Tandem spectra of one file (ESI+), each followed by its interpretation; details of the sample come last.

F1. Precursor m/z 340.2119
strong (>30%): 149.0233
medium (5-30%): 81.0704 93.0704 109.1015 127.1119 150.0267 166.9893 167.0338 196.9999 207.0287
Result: Ion C18H30NO5+, likely [M+NH4]+ of C18H26O5; structure open. Retention time: 4.0 min.
Peaks:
  167.0338: C8H7O4+
  127.1119: C8H15O+
  109.1015: C8H13+
  93.0704: C7H9+
  81.0704: C6H9+

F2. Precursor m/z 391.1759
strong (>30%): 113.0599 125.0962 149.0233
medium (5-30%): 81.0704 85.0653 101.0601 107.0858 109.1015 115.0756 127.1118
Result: Candidate ion formulas, none certain: C21H27O7+ 0.62; C22H23N4O3+ 0.09. Top candidate: [M+H]+ of C21H26O7. Assuming C21H27O7+: assigned ions: 127.1118 C8H15O+, 115.0756 C6H11O2+, 113.0599 C6H9O2+, 109.1015 C8H13+, 107.0858 C8H11+, 101.0601 C5H9O2+, 85.0653 C5H9O+, 81.0704 C6H9+. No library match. Retention time: 4.0 min.

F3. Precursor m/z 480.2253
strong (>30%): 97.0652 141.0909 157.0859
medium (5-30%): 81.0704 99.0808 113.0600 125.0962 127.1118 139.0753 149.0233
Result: Low-mass fragments fit 157.0859 C8H13O3+, 141.0909 C8H13O2+, 127.1118 C8H15O+, 113.0600 C6H9O2+, 99.0808 C6H11O+, 97.0652 C6H9O+, 81.0704 C6H9+. Candidate ion formulas, none certain: C21H38NO9S+ 0.21. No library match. Retention time: 4.0 min.

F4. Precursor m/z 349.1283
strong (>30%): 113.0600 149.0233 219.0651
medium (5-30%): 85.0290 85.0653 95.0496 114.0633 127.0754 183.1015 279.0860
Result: Tentative composition C18H21O7+. Another ion of the same compound would help confirm this. Retention time: 3.9 min.
Peaks:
  279.0860: C14H15O6+
  219.0651: C12H11O4+
  183.1015: C10H15O3+
  127.0754: C7H11O2+
  113.0600: C6H9O2+
  95.0496: C6H7O+
  85.0653: C5H9O+
  85.0290: C4H5O2+

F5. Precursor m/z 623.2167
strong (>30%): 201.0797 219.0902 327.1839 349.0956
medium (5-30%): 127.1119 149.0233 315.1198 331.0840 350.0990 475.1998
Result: Low-mass fragments fit 127.1119 C8H15O+. Formula: undetermined. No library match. Retention time: 4.0 min.

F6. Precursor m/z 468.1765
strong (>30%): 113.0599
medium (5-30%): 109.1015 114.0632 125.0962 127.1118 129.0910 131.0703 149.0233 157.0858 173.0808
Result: Low-mass fragments fit 157.0858 C8H13O3+, 131.0703 C6H11O3+, 129.0910 C7H13O2+, 127.1118 C8H15O+, 113.0599 C6H9O2+, 109.1015 C8H13+. Formula: undetermined. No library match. Retention time: 4.0 min.

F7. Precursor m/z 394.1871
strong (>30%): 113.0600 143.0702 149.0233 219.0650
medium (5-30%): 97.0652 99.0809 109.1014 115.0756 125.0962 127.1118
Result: Tentative composition C20H28NO7+. Retention time: 4.0 min.
Peaks:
  219.0650: C12H11O4+
  143.0702: C7H11O3+
  127.1118: C8H15O+
  115.0756: C6H11O2+
  113.0600: C6H9O2+
  109.1014: C8H13+
  99.0809: C6H11O+
  97.0652: C6H9O+

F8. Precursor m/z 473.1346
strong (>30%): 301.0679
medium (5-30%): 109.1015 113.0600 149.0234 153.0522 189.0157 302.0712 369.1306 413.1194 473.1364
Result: Low-mass fragments fit 113.0600 C6H9O2+, 109.1015 C8H13+. Formula: undetermined. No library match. Retention time: 4.0 min.

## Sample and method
Study organism: Bike
Acquired on: Q Exactive
Study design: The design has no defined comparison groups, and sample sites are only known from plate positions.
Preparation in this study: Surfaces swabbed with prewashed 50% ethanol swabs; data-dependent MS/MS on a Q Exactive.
Setting: bike and helmet surfaces
Extract: 50% ethanol swab
Material: swab of bike, helmet or lock surface
Data set: Wide MS Course Human Habitat Group 1
